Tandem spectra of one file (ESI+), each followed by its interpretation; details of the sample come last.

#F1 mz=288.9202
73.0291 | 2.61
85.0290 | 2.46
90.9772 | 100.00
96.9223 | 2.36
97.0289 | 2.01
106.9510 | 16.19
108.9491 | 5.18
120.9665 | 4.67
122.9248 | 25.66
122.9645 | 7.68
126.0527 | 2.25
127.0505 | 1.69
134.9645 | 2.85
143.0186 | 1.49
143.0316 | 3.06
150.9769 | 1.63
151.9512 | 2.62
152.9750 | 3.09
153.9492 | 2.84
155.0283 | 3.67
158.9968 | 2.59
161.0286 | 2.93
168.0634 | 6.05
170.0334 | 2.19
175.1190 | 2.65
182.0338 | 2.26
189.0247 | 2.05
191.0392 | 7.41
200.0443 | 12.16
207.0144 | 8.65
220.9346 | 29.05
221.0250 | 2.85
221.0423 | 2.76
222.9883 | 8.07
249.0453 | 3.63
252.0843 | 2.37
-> Likely inorganic or metal-containing ion. Retention time: 13 s.

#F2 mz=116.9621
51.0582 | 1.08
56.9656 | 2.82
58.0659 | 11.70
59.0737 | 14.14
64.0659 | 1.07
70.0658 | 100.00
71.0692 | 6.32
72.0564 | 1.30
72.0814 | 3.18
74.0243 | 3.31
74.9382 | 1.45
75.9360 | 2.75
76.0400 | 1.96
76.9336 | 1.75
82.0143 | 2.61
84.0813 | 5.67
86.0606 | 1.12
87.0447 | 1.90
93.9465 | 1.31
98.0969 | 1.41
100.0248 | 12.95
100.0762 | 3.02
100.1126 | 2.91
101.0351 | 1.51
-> Likely inorganic or metal-containing ion. This scan alone may not settle the call. Retention time: 14 s.

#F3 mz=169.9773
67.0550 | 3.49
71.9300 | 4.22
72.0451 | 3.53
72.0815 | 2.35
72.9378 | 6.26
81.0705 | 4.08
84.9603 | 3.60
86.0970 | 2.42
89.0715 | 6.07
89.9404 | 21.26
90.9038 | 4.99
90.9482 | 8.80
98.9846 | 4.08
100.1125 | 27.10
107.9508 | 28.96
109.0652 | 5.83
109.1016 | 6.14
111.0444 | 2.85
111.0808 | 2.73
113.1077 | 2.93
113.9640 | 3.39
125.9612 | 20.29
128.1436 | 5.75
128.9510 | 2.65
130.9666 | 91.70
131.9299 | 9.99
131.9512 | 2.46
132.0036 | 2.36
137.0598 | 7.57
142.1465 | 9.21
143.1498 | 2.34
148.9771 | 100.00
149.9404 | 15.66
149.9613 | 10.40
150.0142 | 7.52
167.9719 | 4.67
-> Probably not a sample metabolite as such: iron adduct ion, FeC4H6N2O2+. Retention time: 44 s.

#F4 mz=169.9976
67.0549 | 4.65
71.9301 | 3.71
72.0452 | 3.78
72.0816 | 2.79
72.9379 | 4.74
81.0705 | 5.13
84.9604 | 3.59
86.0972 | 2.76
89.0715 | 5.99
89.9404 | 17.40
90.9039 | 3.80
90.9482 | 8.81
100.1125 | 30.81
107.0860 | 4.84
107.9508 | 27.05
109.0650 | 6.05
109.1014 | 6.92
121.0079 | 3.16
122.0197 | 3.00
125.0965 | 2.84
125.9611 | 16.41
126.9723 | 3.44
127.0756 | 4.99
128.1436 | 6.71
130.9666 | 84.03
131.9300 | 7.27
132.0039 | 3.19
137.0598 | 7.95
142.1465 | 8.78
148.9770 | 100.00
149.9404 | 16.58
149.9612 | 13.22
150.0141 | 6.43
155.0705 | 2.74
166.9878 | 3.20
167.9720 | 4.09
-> Likely inorganic or metal-containing ion. This scan alone may not settle the call. Retention time: 73 s.

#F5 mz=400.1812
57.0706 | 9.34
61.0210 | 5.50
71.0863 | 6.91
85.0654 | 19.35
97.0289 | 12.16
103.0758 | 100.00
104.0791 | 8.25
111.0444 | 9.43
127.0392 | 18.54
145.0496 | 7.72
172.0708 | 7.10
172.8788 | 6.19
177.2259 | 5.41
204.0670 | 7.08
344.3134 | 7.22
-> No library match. Ranked ion formulas (unconfirmed): C15H30NO11+ 0.62. Assuming C15H30NO11+: main product ions: 204.0670 C11H10NO3+, 145.0496 C6H9O4+, 127.0392 C6H7O3+, 111.0444 C6H7O2+, 103.0758 C5H11O2+, 97.0289 C5H5O2+, 85.0654 C5H9O+, 71.0863 C5H11+, 57.0706 C4H9+. Retention time: 115 s.

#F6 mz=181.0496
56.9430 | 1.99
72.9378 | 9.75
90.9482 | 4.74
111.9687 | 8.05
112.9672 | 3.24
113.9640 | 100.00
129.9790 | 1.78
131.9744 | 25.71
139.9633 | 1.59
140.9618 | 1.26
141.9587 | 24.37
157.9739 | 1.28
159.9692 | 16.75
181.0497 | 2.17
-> Tentative composition C9H9O4+. The call may need more than this one scan. Much of the strong signal is not assigned to this ion. Retention time: 115 s.

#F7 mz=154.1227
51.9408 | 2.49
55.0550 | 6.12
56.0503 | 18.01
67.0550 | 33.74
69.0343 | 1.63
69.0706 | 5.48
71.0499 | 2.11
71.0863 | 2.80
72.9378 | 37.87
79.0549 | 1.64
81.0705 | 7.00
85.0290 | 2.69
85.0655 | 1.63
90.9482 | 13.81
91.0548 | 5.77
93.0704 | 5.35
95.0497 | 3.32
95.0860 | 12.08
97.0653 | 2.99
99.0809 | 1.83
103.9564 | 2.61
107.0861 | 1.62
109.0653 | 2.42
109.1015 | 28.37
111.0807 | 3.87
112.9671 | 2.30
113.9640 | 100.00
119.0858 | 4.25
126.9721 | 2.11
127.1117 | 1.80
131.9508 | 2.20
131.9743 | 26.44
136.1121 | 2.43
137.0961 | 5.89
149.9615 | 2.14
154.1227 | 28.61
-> Ion formula C9H16NO+; adduct and structure open. Much of the strong signal is not assigned to this ion. Retention time: 181 s.

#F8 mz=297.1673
55.0550 | 0.67
67.0549 | 0.54
71.0498 | 0.65
79.0548 | 0.53
81.0704 | 0.91 C6H9+
91.8867 | 0.52
95.0860 | 1.83 C7H11+
99.0445 | 0.99 C5H7O2+ (C9H19NaO3 lost)
105.0701 | 0.62
106.8700 | 0.54
108.9962 | 0.52
109.0651 | 0.75 C7H9O+ (C7H17NaO4 lost)
109.1014 | 0.55
111.0806 | 0.97 C7H11O+ (C7H15NaO4 lost)
121.1014 | 0.80 C9H13+ (C5H13NaO5 lost)
123.0806 | 1.21 C8H11O+ (C6H15NaO4 lost)
125.0962 | 0.82 C8H13O+ (C6H13NaO4 lost)
127.0754 | 0.81 C7H11O2+ (C7H15NaO3 lost)
127.1119 | 0.92 C8H15O+ (C6H11NaO4 lost)
135.0806 | 1.12 C9H11O+ (C5H15NaO4 lost)
141.0909 | 0.57
157.1016 | 0.51
160.1203 | 0.88
160.9313 | 0.52
174.1361 | 0.55
179.0679 | 1.39 C8H12NaO3+ (C6H14O2 lost)
201.1641 | 0.68
224.1655 | 0.58
261.1467 | 0.87
279.1567 | 17.09 C14H24NaO4+ (H2O lost)
280.1602 | 3.36
297.1671 | 100.00 C14H26NaO5+ (precursor)
-> Likely formula C14H26O5 ([M+Na]+, ion C14H26NaO5+). This ion alone may not settle the call. Retention time: 184 s.

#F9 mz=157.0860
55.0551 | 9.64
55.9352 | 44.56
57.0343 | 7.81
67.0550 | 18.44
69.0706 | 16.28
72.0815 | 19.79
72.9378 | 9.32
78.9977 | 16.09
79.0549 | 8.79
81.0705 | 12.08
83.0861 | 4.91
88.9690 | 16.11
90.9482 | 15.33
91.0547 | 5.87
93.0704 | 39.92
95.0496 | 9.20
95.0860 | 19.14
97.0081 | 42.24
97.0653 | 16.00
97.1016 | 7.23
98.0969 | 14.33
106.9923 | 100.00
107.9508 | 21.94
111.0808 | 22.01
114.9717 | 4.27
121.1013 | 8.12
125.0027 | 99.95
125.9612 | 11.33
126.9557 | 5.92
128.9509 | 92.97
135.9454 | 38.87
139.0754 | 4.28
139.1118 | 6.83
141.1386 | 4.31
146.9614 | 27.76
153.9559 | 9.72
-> Tentative composition C8H13O3+. Much of the strong signal is not assigned to this ion. Retention time: 184 s.

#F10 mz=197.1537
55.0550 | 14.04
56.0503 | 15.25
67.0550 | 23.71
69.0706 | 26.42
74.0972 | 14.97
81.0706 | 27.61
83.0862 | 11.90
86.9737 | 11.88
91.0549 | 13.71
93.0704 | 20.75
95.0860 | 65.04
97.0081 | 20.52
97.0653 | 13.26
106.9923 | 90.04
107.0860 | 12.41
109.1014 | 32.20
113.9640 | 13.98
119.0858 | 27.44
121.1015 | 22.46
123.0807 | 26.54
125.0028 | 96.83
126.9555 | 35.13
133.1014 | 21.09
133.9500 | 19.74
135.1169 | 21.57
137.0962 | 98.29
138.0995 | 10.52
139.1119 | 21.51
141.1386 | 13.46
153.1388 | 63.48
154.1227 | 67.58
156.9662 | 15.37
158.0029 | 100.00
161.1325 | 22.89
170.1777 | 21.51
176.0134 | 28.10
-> Ion formula C12H21O2+; adduct and structure open. Much of the strong signal is not assigned to this ion. Retention time: 185 s.

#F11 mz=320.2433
57.0343 | 13.06 C3H5O+
67.0551 | 11.94 C5H7+
69.0707 | 16.82 C5H9+
71.0863 | 17.99 C5H11+
81.0705 | 87.21 C6H9+
87.0447 | 10.55 C4H7O2+
91.0548 | 9.76 C7H7+
93.0704 | 14.79 C7H9+
97.0653 | 11.73 C6H9O+
99.0446 | 28.22 C5H7O2+
99.0809 | 18.93 C6H11O+
107.0859 | 11.68 C8H11+
109.0650 | 8.23 C7H9O+
113.0601 | 8.86 C6H9O2+
119.0857 | 9.28 C9H11+
121.1014 | 32.01 C9H13+ (C7H21NO5 lost)
125.0599 | 8.60 C7H9O2+ (C9H25NO3 lost)
127.0756 | 100.00 C7H11O2+ (C9H23NO3 lost)
131.0854 | 10.06 C10H11+ (C6H23NO5 lost)
133.1014 | 18.92 C10H13+ (C6H21NO5 lost)
139.1118 | 21.95 C9H15O+ (C7H19NO4 lost)
143.0705 | 39.31 C7H11O3+ (C9H23NO2 lost)
145.0861 | 65.62 C7H13O3+ (C9H21NO2 lost)
146.0894 | 8.44
149.0959 | 8.69 C10H13O+ (C6H21NO4 lost)
151.1119 | 27.34 C10H15O+ (C6H19NO4 lost)
161.0806 | 15.31 C7H13O4+ (C9H21NO lost)
167.1070 | 43.48 C10H15O2+ (C6H19NO3 lost)
185.1175 | 19.79
203.1796 | 13.33 C15H23+ (CH11NO5 lost)
223.1328 | 8.34
231.1741 | 9.77 C16H23O+ (H11NO4 lost)
241.1439 | 21.46
249.1851 | 27.39 C16H25O2+ (H9NO3 lost)
267.1957 | 24.17 C16H27O3+ (2 H2O + NH3 lost)
285.1700 | 18.57
-> A weak lead: FA 16:1;O3, C16H30O5, [M+NH4]+. Retention time: 208 s.

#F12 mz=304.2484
55.0550 | 4.87 C4H7+
57.0707 | 8.34 C4H9+
61.9629 | 5.37
67.0550 | 8.44 C5H7+
69.0708 | 7.92 C5H9+
71.0499 | 5.65 C4H7O+
71.0862 | 6.91 C5H11+
81.0706 | 8.03 C6H9+
84.0450 | 8.05
89.0850 | 6.39
90.1269 | 6.03
90.9772 | 100.00
91.8871 | 9.59
94.9703 | 5.80
95.0861 | 17.36 C7H11+
95.0997 | 6.26
97.0655 | 5.77 C6H9O+
99.0809 | 8.25 C6H11O+
102.0554 | 7.02
109.0653 | 8.36 C7H9O+ (C9H25NO3 lost)
111.0813 | 6.44 C7H11O+ (C9H23NO3 lost)
113.0963 | 5.90 C7H13O+ (C9H21NO3 lost)
121.1015 | 11.57 C9H13+ (C7H21NO4 lost)
123.0804 | 10.17 C8H11O+ (C8H23NO3 lost)
130.0501 | 16.59
137.0961 | 8.06 C9H13O+ (C7H21NO3 lost)
148.0606 | 24.83
158.0450 | 9.61
159.1172 | 7.26 C12H15+ (C4H19NO4 lost)
173.0611 | 6.22
208.8836 | 9.31
223.1694 | 19.36 C14H23O2+ (C2H11NO2 lost)
251.2006 | 10.77 C16H27O2+ (2 H2O + NH3 lost)
-> Tentative composition C16H34NO4+. This scan alone may not settle the call. Retention time: 213 s.

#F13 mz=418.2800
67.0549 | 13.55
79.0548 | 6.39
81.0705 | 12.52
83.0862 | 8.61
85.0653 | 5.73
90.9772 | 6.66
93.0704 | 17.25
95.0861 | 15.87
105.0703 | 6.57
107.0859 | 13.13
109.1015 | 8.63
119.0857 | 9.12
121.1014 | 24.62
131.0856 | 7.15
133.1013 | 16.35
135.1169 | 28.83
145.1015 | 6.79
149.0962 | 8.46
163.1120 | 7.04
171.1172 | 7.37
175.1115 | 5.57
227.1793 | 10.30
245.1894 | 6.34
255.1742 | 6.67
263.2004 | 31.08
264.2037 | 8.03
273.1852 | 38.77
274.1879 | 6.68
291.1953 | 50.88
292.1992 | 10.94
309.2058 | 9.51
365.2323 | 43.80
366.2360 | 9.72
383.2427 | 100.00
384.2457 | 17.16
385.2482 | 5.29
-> Tentative composition C21H40NO7+. Retention time: 250 s.

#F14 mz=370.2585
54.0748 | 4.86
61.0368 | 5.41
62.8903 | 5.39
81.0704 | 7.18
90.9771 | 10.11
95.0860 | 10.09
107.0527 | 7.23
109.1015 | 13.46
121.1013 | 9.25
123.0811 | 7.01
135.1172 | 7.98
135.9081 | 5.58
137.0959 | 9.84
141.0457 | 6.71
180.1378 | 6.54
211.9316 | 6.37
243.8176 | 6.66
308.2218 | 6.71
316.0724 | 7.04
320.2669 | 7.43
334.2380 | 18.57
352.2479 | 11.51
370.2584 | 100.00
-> Ion formula C20H36NO5+; adduct and structure open. Retention time: 255 s.

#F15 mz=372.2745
50.0404 | 15.62
59.0612 | 21.31
65.9461 | 15.68
74.0971 | 32.45 C4H12N+
82.0101 | 19.66
90.9770 | 100.00
95.0495 | 23.97 C6H7O+
95.0860 | 28.45 C7H11+
102.9511 | 17.48
109.1014 | 23.48 C8H13+
121.1018 | 18.43 C9H13+
122.8573 | 17.08
125.0964 | 26.45 C8H13O+
159.1168 | 20.47 C12H15+
172.8478 | 19.33
193.1225 | 21.32 C12H17O2+ (C8H21NO3 lost)
275.2001 | 22.92
283.6873 | 20.20
284.0822 | 20.23
291.1959 | 35.23 C18H27O3+ (C2H11NO2 lost)
293.2115 | 47.03 C18H29O3+ (C2H9NO2 lost)
310.2381 | 39.02 C18H32NO3+ (C2H6O2 lost)
321.2072 | 21.41
-> Tentative composition C20H38NO5+. Retention time: 266 s.

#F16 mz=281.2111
55.0551 | 50.00 C4H7+
56.0503 | 10.13
57.0707 | 47.29 C4H9+
60.0452 | 47.78
67.0549 | 19.84 C5H7+
69.0706 | 73.19 C5H9+
71.0863 | 57.18 C5H11+
80.9484 | 16.48
81.0704 | 41.43 C6H9+
82.9454 | 40.60
83.0861 | 74.61 C6H11+ (C11H18O3 lost)
85.1018 | 20.90 C6H13+ (C11H16O3 lost)
91.0902 | 10.60
93.0703 | 23.19 C7H9+ (C10H20O3 lost)
95.0860 | 30.47 C7H11+ (C10H18O3 lost)
97.1016 | 70.41 C7H13+ (C10H16O3 lost)
99.0807 | 13.84 C6H11O+ (C11H18O2 lost)
109.1017 | 18.57 C8H13+ (C9H16O3 lost)
111.1171 | 33.64 C8H15+ (C9H14O3 lost)
117.9355 | 8.86
121.1014 | 14.23 C9H13+ (C8H16O3 lost)
123.1173 | 15.92 C9H15+ (C8H14O3 lost)
131.0857 | 10.87 C10H11+ (C7H18O3 lost)
135.1167 | 13.29 C10H15+ (C7H14O3 lost)
137.0960 | 20.76 C9H13O+ (C8H16O2 lost)
139.1482 | 11.29 C10H19+ (C7H10O3 lost)
151.1118 | 36.01 C10H15O+ (C7H14O2 lost)
228.1985 | 9.52
234.9610 | 11.59
240.2685 | 75.68
246.0248 | 12.00
263.2004 | 59.62 C17H27O2+ (H2O lost)
281.2108 | 100.00 C17H29O3+ (precursor)
-> Ion formula C17H29O3+; adduct and structure open. Retention time: 294 s.

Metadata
Source: Homo sapiens
Mass spectrometer: Q Exactive
Study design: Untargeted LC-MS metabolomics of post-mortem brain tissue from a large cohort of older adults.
This injection: material: brain tissue
Data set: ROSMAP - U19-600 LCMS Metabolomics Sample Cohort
Keywords: brain
